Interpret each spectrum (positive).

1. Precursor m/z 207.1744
m=207.174;h=100 (C14H23O+ precursor),m=123.081;h=38 (C8H11O+ (C6H12 lost)),m=115.964;h=33,m=189.164;h=26 (C14H21+ (H2O lost)),m=133.101;h=26 (C10H13+ (C4H10O lost)),m=95.086;h=23 (C7H11+ (C7H12O lost)),m=119.086;h=19 (C9H11+ (C5H12O lost)),m=147.117;h=19 (C11H15+ (C3H8O lost)),m=105.070;h=19 (C8H9+ (C6H14O lost)),m=81.070;h=18 (C6H9+ (C8H14O lost)),m=109.102;h=17 (C8H13+ (C6H10O lost)),m=151.112;h=13 (C10H15O+ (C4H8 lost)),m=107.086;h=12 (C8H11+ (C6H12O lost)),m=123.117;h=12 (C9H15+ (C5H8O lost)),m=133.975;h=12,m=69.070;h=11 (C5H9+ (C9H14O lost)),m=137.097;h=10 (C9H13O+ (C5H10 lost)),m=149.133;h=10 (C11H17+ (C3H6O lost))
Assignment: Ion C14H23O+, likely [M+H]+ of C14H22O; structure open. Retention time: 599 s.

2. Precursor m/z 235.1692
m=235.169;h=100 (C15H23O2+ precursor),m=179.107;h=35 (C11H15O2+ (C4H8 lost)),m=57.071;h=33 (C4H9+ (C11H14O2 lost)),m=133.101;h=12 (C10H13+ (C5H10O2 lost)),m=189.164;h=6 (C14H21+ (CH2O2 lost)),m=119.086;h=6 (C9H11+ (C6H12O2 lost)),m=107.086;h=6 (C8H11+ (C7H12O2 lost)),m=161.132;h=6 (C12H17+ (C3H6O2 lost)),m=95.086;h=6 (C7H11+ (C8H12O2 lost)),m=109.102;h=5 (C8H13+ (C7H10O2 lost)),m=147.117;h=5 (C11H15+ (C4H8O2 lost)),m=81.070;h=5 (C6H9+ (C9H14O2 lost)),m=161.096;h=5 (C11H13O+ (C4H10O lost)),m=105.070;h=4 (C8H9+ (C7H14O2 lost)),m=175.148;h=4 (C13H19+ (C2H4O2 lost)),m=93.070;h=4 (C7H9+ (C8H14O2 lost)),m=217.159;h=4 (C15H21O+ (H2O lost)),m=121.101;h=3 (C9H13+ (C6H10O2 lost))
Assignment: Ion C15H23O2+, likely [M+H]+ of C15H22O2; structure open. Retention time: 604 s.
Candidates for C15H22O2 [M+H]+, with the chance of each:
- Valerenic acid, CC(=CC1CCC(C)C2CCC(C)=C12)C(=O)O: 45%
- other: 55%

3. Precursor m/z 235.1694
m=235.170;h=100 (C15H23O2+ precursor),m=57.071;h=34 (C4H9+ (C11H14O2 lost)),m=179.107;h=34 (C11H15O2+ (C4H8 lost)),m=95.086;h=16 (C7H11+ (C8H12O2 lost)),m=216.946;h=14,m=119.086;h=12 (C9H11+ (C6H12O2 lost)),m=81.071;h=12 (C6H9+ (C9H14O2 lost)),m=109.102;h=11 (C8H13+ (C7H10O2 lost)),m=161.132;h=11 (C12H17+ (C3H6O2 lost)),m=133.101;h=10 (C10H13+ (C5H10O2 lost)),m=217.195;h=10,m=147.117;h=9 (C11H15+ (C4H8O2 lost)),m=121.101;h=9 (C9H13+ (C6H10O2 lost)),m=107.086;h=9 (C8H11+ (C7H12O2 lost)),m=69.071;h=8 (C5H9+ (C10H14O2 lost)),m=105.070;h=8 (C8H9+ (C7H14O2 lost)),m=175.148;h=8 (C13H19+ (C2H4O2 lost)),m=177.164;h=6 (C13H21+ (C2H2O2 lost))
Assignment: Ion C15H23O2+, likely [M+H]+ of C15H22O2; structure open. Retention time: 617 s.
Candidates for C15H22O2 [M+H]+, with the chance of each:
- 3,5-Ditert-butyl-4-hydroxybenzaldehyde, CC(C)(C)c1cc(C=O)cc(C(C)(C)C)c1O: 29%
- 3,5-Di-tert-butylsalicylaldehyde, CC(C)(C)c1cc(C=O)c(O)c(C(C)(C)C)c1: 7%
- other: 64%

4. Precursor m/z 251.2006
m=209.132;h=100,m=95.086;h=89 (C7H11+ (C9H16O2 lost)),m=81.070;h=65 (C6H9+ (C10H18O2 lost)),m=109.102;h=55 (C8H13+ (C8H14O2 lost)),m=121.101;h=45 (C9H13+ (C7H14O2 lost)),m=251.202;h=43 (C16H27O2+ precursor),m=107.086;h=39 (C8H11+ (C8H16O2 lost)),m=57.071;h=38 (C4H9+ (C12H18O2 lost)),m=83.086;h=36 (C6H11+ (C10H16O2 lost)),m=69.071;h=36 (C5H9+ (C11H18O2 lost)),m=67.055;h=35 (C5H7+ (C11H20O2 lost)),m=93.070;h=32 (C7H9+ (C9H18O2 lost)),m=191.179;h=32,m=135.117;h=29 (C10H15+ (C6H12O2 lost)),m=125.060;h=28 (C7H9O2+ (C9H18 lost)),m=233.190;h=28 (C16H25O+ (H2O lost)),m=195.117;h=25,m=119.086;h=24 (C9H11+ (C7H16O2 lost))
Assignment: Ion C16H27O2+, likely [M+H]+ of C16H26O2; structure open. Retention time: 618 s.

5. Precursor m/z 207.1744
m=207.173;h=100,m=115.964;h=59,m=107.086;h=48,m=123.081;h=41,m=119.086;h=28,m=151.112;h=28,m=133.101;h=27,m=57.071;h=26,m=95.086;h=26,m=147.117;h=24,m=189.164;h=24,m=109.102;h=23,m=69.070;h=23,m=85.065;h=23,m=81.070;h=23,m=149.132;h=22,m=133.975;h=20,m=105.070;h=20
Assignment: Losses from the precursor: H2O to 189.164, C4H8 to 151.112. Low-mass fragments fit 151.112 C10H15O+, 147.117 C11H15+, 133.101 C10H13+, 123.081 C8H11O+, 119.086 C9H11+, 109.102 C8H13+, 107.086 C8H11+, 105.070 C8H9+, 95.086 C7H11+, 85.065 C5H9O+, 81.070 C6H9+, 69.070 C5H9+. No confident formula. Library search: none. Retention time: 619 s.

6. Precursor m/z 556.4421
m=89.060;h=100 (C4H9O2+),m=133.086;h=48 (C6H13O3+),m=74.097;h=18,m=177.112;h=13 (C8H17O4+),m=87.045;h=4,m=57.071;h=3,m=371.229;h=3
Assignment: Tentatively Octaethylene glycol monododecyl ether, CCCCCCCCCCCCOCCOCCOCCOCCOCCOCCOCCOCCO or a related isomer (C28H58O9, [M+NH4]+). Likely class: Organooxygen compounds. Retention time: 621 s.
Candidates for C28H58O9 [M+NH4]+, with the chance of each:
- Octaethylene glycol monododecyl ether, CCCCCCCCCCCCOCCOCCOCCOCCOCCOCCOCCOCCO: 56%
- other: 44%

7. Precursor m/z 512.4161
m=89.060;h=100 (C4H9O2+),m=133.086;h=50 (C6H13O3+),m=177.112;h=11 (C8H17O4+),m=74.097;h=11,m=327.201;h=7 (C14H31O8+ (C12H27N lost)),m=87.045;h=3,m=57.071;h=3,m=130.087;h=2
Assignment: Tentatively Dodecylheptaglycol, CCCCCCCCCCCCOCCOCCOCCOCCOCCOCCOCCO or a related isomer (C26H54O8, [M+NH4]+). Likely class: Organooxygen compounds. Retention time: 622 s.
Candidates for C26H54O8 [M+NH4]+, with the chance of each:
- Dodecylheptaglycol, CCCCCCCCCCCCOCCOCCOCCOCCOCCOCCOCCO: 57%
- other: 43%

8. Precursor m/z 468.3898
m=89.060;h=100,m=133.086;h=46,m=283.175;h=13 (C12H27O7+ (C12H27N lost)),m=177.112;h=12,m=74.097;h=7,m=57.071;h=3,m=195.123;h=3,m=87.045;h=2,m=239.150;h=2,m=107.071;h=2
Assignment: Ion C24H54NO7+, likely [M+NH4]+ of C24H50O7; structure open. Likely class: Organooxygen compounds. Retention time: 623 s.
Candidates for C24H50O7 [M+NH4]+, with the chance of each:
- Hexaethylene glycol monododecyl ether, CCCCCCCCCCCCOCCOCCOCCOCCOCCOCCO: 38%
- CCCCCCCCCCC(C)OCCOCCOCCOCCOCCOCCO (in silico): 5%
- other: 57%

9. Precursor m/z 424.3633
m=89.060;h=100,m=133.086;h=51,m=239.149;h=25 (C10H23O6+ (C12H27N lost)),m=74.097;h=7,m=177.112;h=7,m=151.097;h=4 (C6H15O4+),m=57.071;h=3,m=195.124;h=3,m=71.086;h=3,m=107.071;h=2,m=130.087;h=2
Assignment: [M+NH4]+ of C22H46O6; probably Laureth-5, CCCCCCCCCCCCOCCOCCOCCOCCOCCO or a near isomer. Likely class: Organooxygen compounds. Retention time: 624 s.
Candidates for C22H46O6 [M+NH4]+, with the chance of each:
- Laureth-5, CCCCCCCCCCCCOCCOCCOCCOCCOCCO: 49%
- CCCCCCCCCCC(C)OCCOCCOCCOCCOCCO: 17%
- CCCCCCCCCC(CC)OCCOCCOCCOCCOCCO: 9%
- CCCCCCCC(CCCC)OCCOCCOCCOCCOCCO: 4%
- other: 21%

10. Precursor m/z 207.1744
m=151.112;h=100 (C10H15O+ (C4H8 lost)),m=207.174;h=53 (C14H23O+ precursor),m=133.101;h=36 (C10H13+ (C4H10O lost)),m=115.964;h=36,m=107.086;h=23 (C8H11+ (C6H12O lost)),m=147.117;h=18 (C11H15+ (C3H8O lost)),m=105.070;h=17 (C8H9+ (C6H14O lost)),m=95.086;h=15 (C7H11+ (C7H12O lost)),m=189.164;h=15 (C14H21+ (H2O lost)),m=81.070;h=14 (C6H9+ (C8H14O lost)),m=119.086;h=14 (C9H11+ (C5H12O lost)),m=192.094;h=14,m=109.101;h=13 (C8H13+ (C6H10O lost)),m=93.070;h=13 (C7H9+ (C7H14O lost)),m=147.081;h=11,m=133.975;h=11,m=57.071;h=10 (C4H9+ (C10H14O lost)),m=137.097;h=10 (C9H13O+ (C5H10 lost))
Assignment: Ion C14H23O+, likely [M+H]+ of C14H22O; structure open. Retention time: 625 s.

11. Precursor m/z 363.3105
m=89.060;h=100,m=133.086;h=32,m=195.123;h=24 (C8H19O5+ (C12H24 lost)),m=57.071;h=9 (C4H9+),m=217.923;h=8,m=107.071;h=8 (C4H11O3+),m=151.096;h=6 (C6H15O4+),m=95.086;h=4 (C7H11+),m=71.086;h=4,m=119.086;h=4,m=109.101;h=3,m=81.071;h=3,m=261.184;h=3,m=177.113;h=3,m=69.071;h=3,m=55.055;h=3,m=90.977;h=3,m=85.102;h=3
Assignment: Tentatively 3,6,9,12-Tetraoxatetracosan-1-ol, CCCCCCCCCCCCOCCOCCOCCOCCO or a related isomer (C20H42O5, [M+H]+). Likely class: Organooxygen compounds. Retention time: 626 s.
Candidates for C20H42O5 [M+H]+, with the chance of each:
- 3,6,9,12-Tetraoxatetracosan-1-ol, CCCCCCCCCCCCOCCOCCOCCOCCO: 29%
- 2-[2-[2-[2-(3-methylundecoxy)ethoxy]ethoxy]ethoxy]ethanol, CCCCCCCCC(C)CCOCCOCCOCCOCCO: 3%
- other: 68%

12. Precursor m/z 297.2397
m=297.240;h=100 (C16H34NaO3+ precursor),m=69.070;h=15 (C5H9+),m=109.102;h=12 (C8H13+ (C8H21NaO3 lost)),m=127.112;h=11 (C8H15O+ (C8H19NaO2 lost)),m=81.070;h=10 (C6H9+),m=95.086;h=10 (C7H11+),m=107.086;h=6 (C8H11+ (C8H23NaO3 lost)),m=133.101;h=6,m=237.164;h=6,m=57.071;h=6 (C4H9+),m=195.117;h=5,m=111.117;h=5 (C8H15+ (C8H19NaO3 lost)),m=83.086;h=5 (C6H11+),m=67.055;h=5 (C5H7+),m=93.070;h=5 (C7H9+),m=119.086;h=5,m=209.132;h=4,m=135.117;h=4 (C10H15+ (C6H19NaO3 lost))
Assignment: Ion C16H34NaO3+, likely [M+Na]+ of C16H34O3; structure open. Another ion of the same compound would help confirm this. Retention time: 628 s.

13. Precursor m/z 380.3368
m=89.060;h=100,m=57.071;h=32 (C4H9+),m=133.086;h=32,m=71.086;h=28 (C5H11+),m=85.102;h=18 (C6H13+),m=195.122;h=16 (C8H19O5+ (C12H27N lost)),m=74.097;h=10,m=177.112;h=6,m=107.070;h=6 (C4H11O3+),m=363.309;h=5,m=73.065;h=3,m=69.070;h=3,m=151.097;h=3,m=97.101;h=3,m=99.117;h=2,m=55.055;h=2,m=303.320;h=2
Assignment: [M+NH4]+ of C20H42O5; probably 3,6,9,12-Tetraoxatetracosan-1-ol, CCCCCCCCCCCCOCCOCCOCCOCCO or a near isomer. Likely class: Organooxygen compounds. Retention time: 632 s.
Candidates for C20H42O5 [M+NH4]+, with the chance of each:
- 3,6,9,12-Tetraoxatetracosan-1-ol, CCCCCCCCCCCCOCCOCCOCCOCCO: 81%
- 2-[2-[2-[2-(5-methylundecoxy)ethoxy]ethoxy]ethoxy]ethanol, CCCCCCC(C)CCCCOCCOCCOCCOCCO: 5%
- other: 14%

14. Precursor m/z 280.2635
m=95.086;h=100 (C7H11+ (C11H23NO lost)),m=81.070;h=87 (C6H9+ (C12H25NO lost)),m=69.071;h=70 (C5H9+),m=83.086;h=69 (C6H11+ (C12H23NO lost)),m=109.101;h=59 (C8H13+ (C10H21NO lost)),m=280.262;h=47 (C18H34NO+ precursor),m=67.055;h=44 (C5H7+),m=245.227;h=43 (C18H29+ (H2O + NH3 lost)),m=263.236;h=43,m=97.101;h=42 (C7H13+ (C11H21NO lost)),m=123.117;h=30 (C9H15+ (C9H19NO lost)),m=55.055;h=29 (C4H7+),m=57.071;h=29 (C4H9+),m=121.101;h=26 (C9H13+ (C9H21NO lost)),m=107.086;h=23 (C8H11+ (C10H23NO lost)),m=133.101;h=20 (C10H13+ (C8H21NO lost)),m=93.070;h=20 (C7H9+ (C11H25NO lost)),m=135.117;h=20 (C10H15+ (C8H19NO lost))
Assignment: A weak lead: FA 18:2 amide, C18H33NO, [M+H]+. Retention time: 639 s.

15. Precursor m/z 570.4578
m=89.060;h=100 (C4H9O2+),m=133.086;h=45 (C6H13O3+),m=74.097;h=40,m=57.071;h=20 (C4H9+),m=71.086;h=14 (C5H11+),m=177.113;h=9 (C8H17O4+),m=85.102;h=7 (C6H13+),m=303.322;h=5,m=87.045;h=4 (C4H7O2+),m=73.065;h=4,m=107.071;h=3,m=130.087;h=2,m=371.226;h=2
Assignment: Tentative composition C29H64NO9+. Likely class: Organooxygen compounds. Retention time: 641 s.

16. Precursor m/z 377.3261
m=89.060;h=100,m=57.071;h=31 (C4H9+),m=71.086;h=27 (C5H11+),m=133.086;h=26,m=85.102;h=16 (C6H13+),m=195.122;h=9,m=69.070;h=6 (C5H9+),m=107.070;h=6 (C4H11O3+),m=151.096;h=4 (C6H15O4+),m=73.065;h=3,m=130.087;h=2,m=177.111;h=2,m=109.101;h=2
Assignment: Tentatively 2-[2-[2-(2-tridecoxyethoxy)ethoxy]ethoxy]ethanol, CCCCCCCCCCCCCOCCOCCOCCOCCO or a related isomer (C21H44O5, [M+H]+). Likely class: Organooxygen compounds. Retention time: 645 s.
Candidates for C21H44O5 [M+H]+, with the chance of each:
- 2-[2-[2-(2-tridecoxyethoxy)ethoxy]ethoxy]ethanol, CCCCCCCCCCCCCOCCOCCOCCOCCO: 58%
- other: 42%

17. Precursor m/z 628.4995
m=89.060;h=100 (C4H9O2+),m=133.086;h=51 (C6H13O3+),m=74.097;h=25,m=177.112;h=13 (C8H17O4+),m=87.045;h=6 (C4H7O2+),m=57.071;h=3
Assignment: Tentative composition C32H70NO10+. Likely class: Organooxygen compounds. Retention time: 649 s.

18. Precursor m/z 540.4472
m=89.060;h=100,m=133.086;h=50,m=74.097;h=12,m=177.112;h=11,m=327.202;h=7 (C14H31O8+),m=87.045;h=3,m=57.071;h=3,m=130.086;h=2
Assignment: Tentatively CCCCCCCCCCCCCCOCCOCCOCCOCCOCCOCCOCCO or a related isomer (C28H58O8, [M+NH4]+). Likely class: Organooxygen compounds. Retention time: 649 s.
Candidates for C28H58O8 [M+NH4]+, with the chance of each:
- CCCCCCCCCCCCCCOCCOCCOCCOCCOCCOCCOCCO: 60%
- other: 40%

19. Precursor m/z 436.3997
m=74.097;h=100,m=89.060;h=22,m=57.071;h=11 (C4H9+),m=133.086;h=11,m=195.123;h=10 (C8H19O5+),m=218.154;h=10,m=303.326;h=4,m=69.070;h=3,m=58.940;h=3,m=160.173;h=2
Assignment: Tentative composition C24H54NO5+. Likely class: Organooxygen compounds. Retention time: 652 s.

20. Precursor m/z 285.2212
m=285.222;h=100 (C20H29O+ precursor),m=217.128;h=30,m=107.086;h=12 (C8H11+ (C12H18O lost)),m=57.071;h=12 (C4H9+),m=133.101;h=12 (C10H13+ (C10H16O lost)),m=121.102;h=11 (C9H13+ (C11H16O lost)),m=109.102;h=11 (C8H13+ (C12H16O lost)),m=81.070;h=11 (C6H9+),m=159.117;h=10 (C12H15+ (C8H14O lost)),m=119.086;h=10 (C9H11+ (C11H18O lost)),m=95.086;h=10 (C7H11+ (C13H18O lost)),m=217.102;h=10,m=229.195;h=9,m=93.070;h=8 (C7H9+ (C13H20O lost)),m=267.211;h=8 (C20H27+ (H2O lost)),m=147.117;h=8 (C11H15+ (C9H14O lost)),m=157.101;h=8 (C12H13+ (C8H16O lost)),m=183.117;h=8 (C14H15+ (C6H14O lost))
Assignment: Ion formula C20H29O+; adduct and structure open. Retention time: 653 s.

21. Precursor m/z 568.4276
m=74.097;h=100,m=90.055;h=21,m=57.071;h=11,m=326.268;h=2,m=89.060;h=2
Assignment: Low-mass fragments fit 90.055 C3H8NO2+, 74.097 C4H12N+. Candidate ion formulas, none certain: C36H59NO2P+ 0.18. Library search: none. Retention time: 656 s.

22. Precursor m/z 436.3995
m=74.097;h=100,m=218.166;h=14,m=57.070;h=14 (C4H9+),m=89.060;h=7,m=176.874;h=3,m=148.921;h=3
Assignment: Ion formula C24H54NO5+; adduct and structure open. Likely class: Organooxygen compounds. This scan alone may not settle the call. Retention time: 658 s.

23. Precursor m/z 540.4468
m=74.097;h=100,m=89.060;h=65,m=133.086;h=35,m=216.946;h=21,m=57.070;h=11 (C4H9+),m=303.333;h=7,m=177.112;h=6,m=83.007;h=3,m=57.077;h=3,m=524.234;h=3
Assignment: Ion formula C28H62NO8+; adduct and structure open. Likely class: Organooxygen compounds. This scan alone may not settle the call. Retention time: 661 s.

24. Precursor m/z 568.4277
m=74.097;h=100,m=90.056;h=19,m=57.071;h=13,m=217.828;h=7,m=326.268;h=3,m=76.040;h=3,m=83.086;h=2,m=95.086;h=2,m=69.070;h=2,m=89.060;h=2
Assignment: Low-mass fragments fit 90.056 C3H8NO2+, 74.097 C4H12N+. Candidate ion formulas, none certain: C36H59NO2P+ 0.18. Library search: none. Retention time: 662 s.

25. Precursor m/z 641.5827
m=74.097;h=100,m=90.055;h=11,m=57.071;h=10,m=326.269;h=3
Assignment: Candidate ion formulas, none certain: C38H77N2O5+ 0.61. Under C38H77N2O5+: fragments: 90.055 C3H8NO2+, 74.097 C4H12N+, 57.071 C4H9+. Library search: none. Retention time: 663 s.

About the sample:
Source given for the study: environmental samples
Mass spectrometer: Q Exactive HF
Preparation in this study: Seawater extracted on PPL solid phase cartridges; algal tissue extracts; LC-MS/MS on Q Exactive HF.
Extract: PPL solid phase extraction
Material: seawater dissolved organic matter
Setting: kelp forest site 1
Water position: Mid_water
Title: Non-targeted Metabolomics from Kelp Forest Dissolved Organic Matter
